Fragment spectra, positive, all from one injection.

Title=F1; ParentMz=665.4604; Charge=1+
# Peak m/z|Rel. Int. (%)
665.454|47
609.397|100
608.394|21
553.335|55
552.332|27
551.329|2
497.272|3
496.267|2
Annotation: Best ion formula, uncertain: C42H64O4P+. The selected precursor is its M+2 isotope peak. Observed at 3642 s.

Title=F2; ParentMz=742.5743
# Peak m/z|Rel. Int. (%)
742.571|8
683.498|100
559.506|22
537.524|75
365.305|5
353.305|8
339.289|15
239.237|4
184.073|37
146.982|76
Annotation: Best ion formula, uncertain: C40H82NNaO7P+. Likely class: Glycerophospholipids. Estimated probability 0.71. Observed at 3647 s.
Peak assignments: 146.982 C2H5NaO4P+; 339.289 C21H39O3+; 353.305 C22H41O3+; 365.305 C23H41O3+; 537.524 C35H69O3+; 683.498 C37H73NaO7P+ (loss of C3H9N); 742.571 C40H82NNaO7P+ precursor

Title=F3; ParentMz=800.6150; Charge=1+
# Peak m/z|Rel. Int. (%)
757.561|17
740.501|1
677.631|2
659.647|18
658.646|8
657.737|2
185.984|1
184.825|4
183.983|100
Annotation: Best ion formula, uncertain: C45H87NO8P+. This scan alone may not settle the call. Much of the strong signal is not assigned to this ion. Observed at 3652 s.

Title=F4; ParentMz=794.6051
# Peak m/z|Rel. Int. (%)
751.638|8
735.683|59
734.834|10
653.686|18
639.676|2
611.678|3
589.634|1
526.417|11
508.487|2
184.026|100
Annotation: Best ion formula, uncertain: C46H85NO7P+. Much of the strong signal is not assigned to this ion. Observed at 3658 s.

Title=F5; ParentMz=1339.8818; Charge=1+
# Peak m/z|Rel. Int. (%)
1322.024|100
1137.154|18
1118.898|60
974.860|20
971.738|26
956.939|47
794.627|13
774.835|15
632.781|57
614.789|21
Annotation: Best ion formula, uncertain: C68H127N2O23+. This ion alone may not settle the call. Much of the strong signal is not assigned to this ion. Observed at 3663 s.

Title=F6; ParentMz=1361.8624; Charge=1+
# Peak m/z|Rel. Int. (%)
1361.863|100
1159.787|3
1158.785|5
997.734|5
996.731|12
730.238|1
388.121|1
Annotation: Ion C68H126N2NaO23+, likely [M+Na]+ of C68H126N2O23; structure open. Estimated probability 0.85. Observed at 3670 s.
Peak assignments: 388.121 C14H23NNaO10+; 1158.785 C60H113NNaO18+; 1361.863 C68H126N2NaO23+ precursor
Possible structures for C68H126N2O23 [M+Na]+ (probability): Gb4Cer d18:1/24:0, CCCCCCCCCCCCCC=CC(O)C(COC1OC(CO)C(OC2OC(CO)C(OC3OC(CO)C(O)C(OC4OC(CO)C(O)C(O)C4NC(C)=O)C3O)C(O)C2O)C(O)C1O)NC(=O)CCCCCCCCCCCCCCCCCCCCCCC: 0.12; not listed: 0.88

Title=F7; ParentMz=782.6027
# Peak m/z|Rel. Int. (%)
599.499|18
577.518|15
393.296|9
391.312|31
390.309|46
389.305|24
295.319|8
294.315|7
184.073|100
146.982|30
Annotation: Best ion formula, uncertain: C45H85NO7P+. This scan alone may not settle the call. Estimated probability 0.67. Observed at 3685 s.
Peak assignments: 184.073 C5H15NO4P+; 294.315 C20H40N+; 389.305 C25H41O3+; 577.518 C37H69O4+

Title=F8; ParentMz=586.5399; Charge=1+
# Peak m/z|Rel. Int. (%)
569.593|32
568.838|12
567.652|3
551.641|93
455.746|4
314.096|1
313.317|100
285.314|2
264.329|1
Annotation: Best ion formula, uncertain: C35H72NO5+. Much of the strong signal is not assigned to this ion. Observed at 3689 s.

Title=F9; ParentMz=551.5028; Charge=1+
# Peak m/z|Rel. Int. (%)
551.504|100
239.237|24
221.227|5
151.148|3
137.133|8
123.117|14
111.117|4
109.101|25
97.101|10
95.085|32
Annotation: Composition C35H67O4+; not identified further. Likely class: Glycerolipids. Estimated probability 1.00. Observed at 3690 s.
Peak assignments: 95.085 C7H11+; 97.101 C7H13+; 109.101 C8H13+; 111.117 C8H15+; 123.117 C9H15+; 137.133 C10H17+; 151.148 C11H19+; 221.227 C16H29+; 239.237 C16H31O+; 551.504 C35H67O4+ precursor

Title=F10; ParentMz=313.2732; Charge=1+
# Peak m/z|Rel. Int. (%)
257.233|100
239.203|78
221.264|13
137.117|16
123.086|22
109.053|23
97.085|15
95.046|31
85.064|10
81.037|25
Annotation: Best ion formula, uncertain: C19H37O3+. This scan alone may not settle the call. Much of the strong signal is not assigned to this ion. Observed at 3691 s.

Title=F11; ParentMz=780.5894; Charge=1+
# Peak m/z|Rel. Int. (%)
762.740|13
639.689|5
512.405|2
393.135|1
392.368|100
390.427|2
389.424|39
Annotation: Best ion formula, uncertain: C45H83NO7P+. Observed at 3701 s.

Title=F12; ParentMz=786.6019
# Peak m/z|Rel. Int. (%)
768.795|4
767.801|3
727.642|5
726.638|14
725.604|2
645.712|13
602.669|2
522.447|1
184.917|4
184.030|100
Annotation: Best ion formula, uncertain: C44H85NO8P+. Observed at 3702 s.

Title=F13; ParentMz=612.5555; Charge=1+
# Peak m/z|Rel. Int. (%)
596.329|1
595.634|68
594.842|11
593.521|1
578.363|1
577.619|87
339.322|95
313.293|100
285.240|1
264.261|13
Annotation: Composition C37H74NO5+; not identified further. This scan alone may not settle the call. Much of the strong signal is not assigned to this ion. Observed at 3702 s.

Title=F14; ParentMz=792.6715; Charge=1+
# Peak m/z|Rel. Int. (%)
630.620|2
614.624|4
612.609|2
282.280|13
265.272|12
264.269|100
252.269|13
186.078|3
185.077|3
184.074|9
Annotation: Tentatively the lipid HexCer 42:2;O2 (C48H91NO8, [M+H-H2O]+). Estimated probability 0.70. Observed at 3705 s.
Peak assignments: 252.269 C17H34N+; 264.269 C18H34N+; 282.280 C18H36NO+; 614.624 C42H80NO+

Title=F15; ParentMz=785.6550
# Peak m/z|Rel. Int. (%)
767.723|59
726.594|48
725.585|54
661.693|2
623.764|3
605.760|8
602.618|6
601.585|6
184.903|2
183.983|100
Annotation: Best ion formula, uncertain: C45H90N2O6P+. This scan alone may not settle the call. Much of the strong signal is not assigned to this ion. Observed at 3706 s.

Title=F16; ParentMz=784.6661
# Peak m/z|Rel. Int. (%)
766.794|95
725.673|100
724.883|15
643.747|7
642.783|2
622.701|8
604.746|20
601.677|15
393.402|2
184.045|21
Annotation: Composition C46H90NO8+; not identified further. This scan alone may not settle the call. Much of the strong signal is not assigned to this ion. Observed at 3706 s.

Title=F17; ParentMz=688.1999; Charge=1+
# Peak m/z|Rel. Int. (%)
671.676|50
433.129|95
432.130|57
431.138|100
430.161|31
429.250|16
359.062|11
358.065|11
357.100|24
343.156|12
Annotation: Formula candidates: C29H39NO16P+, score 0.10. Observed at 3707 s.

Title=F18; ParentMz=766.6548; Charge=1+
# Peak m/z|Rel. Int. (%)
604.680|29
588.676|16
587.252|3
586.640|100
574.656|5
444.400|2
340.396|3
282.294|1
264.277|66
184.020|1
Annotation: Composition C46H88NO7+; not identified further. This scan alone may not settle the call. Observed at 3709 s.

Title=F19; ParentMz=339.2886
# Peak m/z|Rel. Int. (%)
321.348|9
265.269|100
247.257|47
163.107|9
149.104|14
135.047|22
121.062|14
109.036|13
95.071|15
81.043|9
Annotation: Composition C21H39O3+; not identified further. This scan alone may not settle the call. Much of the strong signal is not assigned to this ion. Observed at 3710 s.

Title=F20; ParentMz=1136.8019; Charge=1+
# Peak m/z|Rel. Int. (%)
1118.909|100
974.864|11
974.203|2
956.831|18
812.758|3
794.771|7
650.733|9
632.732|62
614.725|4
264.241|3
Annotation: Best ion formula, uncertain: C60H114NO18+. This ion alone may not settle the call. Much of the strong signal is not assigned to this ion. Observed at 3717 s.

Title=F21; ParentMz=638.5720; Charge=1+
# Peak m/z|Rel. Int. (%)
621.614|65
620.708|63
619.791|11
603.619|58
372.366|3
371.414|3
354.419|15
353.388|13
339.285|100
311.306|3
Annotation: Best ion formula, uncertain: C39H76NO5+. Much of the strong signal is not assigned to this ion. Observed at 3720 s.

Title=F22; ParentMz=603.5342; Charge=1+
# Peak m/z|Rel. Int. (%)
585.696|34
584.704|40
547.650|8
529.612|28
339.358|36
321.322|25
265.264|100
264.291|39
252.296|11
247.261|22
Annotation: Best ion formula, uncertain: C39H71O4+. Much of the strong signal is not assigned to this ion. Observed at 3722 s.

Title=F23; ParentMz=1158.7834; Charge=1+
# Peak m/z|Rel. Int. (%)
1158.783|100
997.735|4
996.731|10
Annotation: Tentatively CCCCCCCCCCCCCC=CC(O)C(COC1OC(CO)C(O)C(OC2OC(CO)C(O)C(O)C2O)C1OC1OC(CO)C(O)C(O)C1O)NC(=O)CCCCCCCCCCCCCCCCCCCCCCC or a related isomer (C60H113NO18, [M+Na]+). Estimated probability 0.52. Observed at 3722 s.
Peak assignments: 996.731 C54H103NNaO13+; 1158.783 C60H113NNaO18+ precursor
Possible structures for C60H113NO18 [M+Na]+ (probability): CCCCCCCCCCCCCC=CC(O)C(COC1OC(CO)C(O)C(OC2OC(CO)C(O)C(O)C2O)C1OC1OC(CO)C(O)C(O)C1O)NC(=O)CCCCCCCCCCCCCCCCCCCCCCC: 0.33; CCCCCCCCCCCCCC=CC(O)C(COC1OC(COC2OC(CO)C(OC3OC(CO)C(O)C(O)C3O)C(O)C2O)C(O)C(O)C1O)NC(=O)CCCCCCCCCCCCCCCCCCCCCCC: 0.09; CCCCCCCCCCCCCC=CC(O)C(COC1OC(CO)C(OC2OC(CO)C(OC3OC(CO)C(O)C(O)C3O)C(O)C2O)C(O)C1O)NC(=O)CCCCCCCCCCCCCCCCCCCCCCC: 0.07; iGb3Cer d18:1/24:0, CCCCCCCCCCCCCC=CC(O)C(COC1OC(CO)C(OC2OC(CO)C(O)C(OC3OC(CO)C(O)C(O)C3O)C2O)C(O)C1O)NC(=O)CCCCCCCCCCCCCCCCCCCCCCC: 0.05; not listed: 0.46

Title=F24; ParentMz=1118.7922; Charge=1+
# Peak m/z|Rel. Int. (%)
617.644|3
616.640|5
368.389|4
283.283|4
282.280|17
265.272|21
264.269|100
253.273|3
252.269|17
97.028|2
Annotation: Tentatively CCCCCCCCCCCCCC=CC(O)C(COC1OC(CO)C(OC2OC(CO)C(OC3OC(CO)C(O)C(O)C3O)C(O)C2O)C(O)C1O)NC(=O)CCCCCCCCCCCCCCCCCCCCCCC or a related isomer (C60H113NO18, [M+H-H2O]+). Estimated probability 0.53. Observed at 3725 s.
Peak assignments: 252.269 C17H34N+; 264.269 C18H34N+; 282.280 C18H36NO+; 616.640 C42H82NO+
Possible structures for C60H113NO18 [M+H-H2O]+ (probability): CCCCCCCCCCCCCC=CC(O)C(COC1OC(CO)C(OC2OC(CO)C(OC3OC(CO)C(O)C(O)C3O)C(O)C2O)C(O)C1O)NC(=O)CCCCCCCCCCCCCCCCCCCCCCC: 0.25; CCCCCCCCCCCCCC=CC(O)C(COC1OC(CO)C(O)C(OC2OC(CO)C(O)C(O)C2O)C1OC1OC(CO)C(O)C(O)C1O)NC(=O)CCCCCCCCCCCCCCCCCCCCCCC: 0.07; CCCCCCCCCCCCCC=CC(O)C(COC1OC(COC2OC(CO)C(OC3OC(CO)C(O)C(O)C3O)C(O)C2O)C(O)C(O)C1O)NC(=O)CCCCCCCCCCCCCCCCCCCCCCC: 0.06; iGb3Cer d18:1/24:0, CCCCCCCCCCCCCC=CC(O)C(COC1OC(CO)C(OC2OC(CO)C(O)C(OC3OC(CO)C(O)C(O)C3O)C2O)C(O)C1O)NC(=O)CCCCCCCCCCCCCCCCCCCCCCC: 0.06; not listed: 0.56

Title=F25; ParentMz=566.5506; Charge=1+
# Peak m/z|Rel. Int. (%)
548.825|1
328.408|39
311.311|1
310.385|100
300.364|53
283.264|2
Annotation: Best ion formula, uncertain: C36H72NO3+. Much of the strong signal is not assigned to this ion. Observed at 3731 s.

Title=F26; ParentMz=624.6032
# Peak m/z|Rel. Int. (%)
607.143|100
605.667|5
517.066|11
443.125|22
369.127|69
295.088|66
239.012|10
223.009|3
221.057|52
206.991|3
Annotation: Likely siloxane background ion. This scan alone may not settle the call. Estimated probability 0.93. Observed at 3734 s.

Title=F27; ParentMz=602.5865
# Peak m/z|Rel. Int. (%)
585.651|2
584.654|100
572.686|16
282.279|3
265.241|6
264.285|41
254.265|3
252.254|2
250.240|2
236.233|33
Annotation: Composition C40H76NO2+; not identified further. This scan alone may not settle the call. Much of the strong signal is not assigned to this ion. Observed at 3734 s.

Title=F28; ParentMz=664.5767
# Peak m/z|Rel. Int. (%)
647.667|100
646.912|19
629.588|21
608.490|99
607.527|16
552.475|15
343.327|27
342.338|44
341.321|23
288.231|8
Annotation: Best ion formula, uncertain: C41H76NO5+. The selected precursor is its M+2 isotope peak. Observed at 3736 s.

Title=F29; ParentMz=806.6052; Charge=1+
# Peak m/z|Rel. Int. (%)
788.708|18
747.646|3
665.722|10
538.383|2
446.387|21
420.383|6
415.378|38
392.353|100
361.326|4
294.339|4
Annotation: Composition C47H85NO7P+; not identified further. This scan alone may not settle the call. Estimated probability 0.97. Observed at 3742 s.
Peak assignments: 392.353 C25H46NO2+; 415.378 C25H51O4+; 420.383 C27H50NO2+

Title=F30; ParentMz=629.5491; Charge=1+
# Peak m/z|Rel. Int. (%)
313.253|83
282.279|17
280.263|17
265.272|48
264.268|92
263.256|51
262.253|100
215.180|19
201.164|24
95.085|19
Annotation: Small ions: 95.085 C7H11+. Observed at 3746 s.

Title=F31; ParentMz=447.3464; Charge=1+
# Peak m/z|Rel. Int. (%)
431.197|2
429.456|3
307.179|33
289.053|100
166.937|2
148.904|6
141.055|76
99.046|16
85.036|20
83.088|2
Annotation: Best ion formula, uncertain: C28H47O4+. Much of the strong signal is not assigned to this ion. Observed at 3754 s.

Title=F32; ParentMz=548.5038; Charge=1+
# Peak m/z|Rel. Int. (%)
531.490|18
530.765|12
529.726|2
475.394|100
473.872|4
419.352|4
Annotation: Best ion formula, uncertain: C35H66NO3+. This scan alone may not settle the call. Much of the strong signal is not assigned to this ion. Observed at 3766 s.

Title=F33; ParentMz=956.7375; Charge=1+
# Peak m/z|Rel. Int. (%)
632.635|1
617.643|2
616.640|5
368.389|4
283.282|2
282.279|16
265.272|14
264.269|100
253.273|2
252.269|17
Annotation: Tentatively the lipid Hex2Cer 42:1;O2 (C54H103NO13, [M+H-H2O]+). Estimated probability 0.67. Observed at 3772 s.
Peak assignments: 252.269 C17H34N+; 264.269 C18H34N+; 282.279 C18H36NO+; 616.640 C42H82NO+

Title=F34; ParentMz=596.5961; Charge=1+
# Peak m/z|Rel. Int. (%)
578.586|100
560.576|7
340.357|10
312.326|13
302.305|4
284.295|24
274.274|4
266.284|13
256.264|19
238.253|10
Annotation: Probably Cer 38:0;O2, C38H77NO3, as [M+H]+. Estimated probability 0.82. Observed at 3779 s.
Peak assignments: 238.253 C16H32N+; 256.264 C16H34NO+; 266.284 C18H36N+; 284.295 C18H38NO+; 302.305 C18H40NO2+; 312.326 C20H42NO+; 340.357 C22H46NO+; 560.576 C38H74NO+ (loss of 2 H2O); 578.586 C38H76NO2+ (loss of H2O)

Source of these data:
Organism or sample type: Homo sapiens
Acquired on: LTQ Orbitrap Velos
Preparation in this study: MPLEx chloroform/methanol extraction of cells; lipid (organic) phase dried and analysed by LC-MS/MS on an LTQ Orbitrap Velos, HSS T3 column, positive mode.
Time: 48 h
Method: lipidomics LC-MS/MS, positive mode, HSS T3, LTQ Orbitrap Velos
Material: primary lung fibroblasts
Treatment: mock infection (no virus)
Study: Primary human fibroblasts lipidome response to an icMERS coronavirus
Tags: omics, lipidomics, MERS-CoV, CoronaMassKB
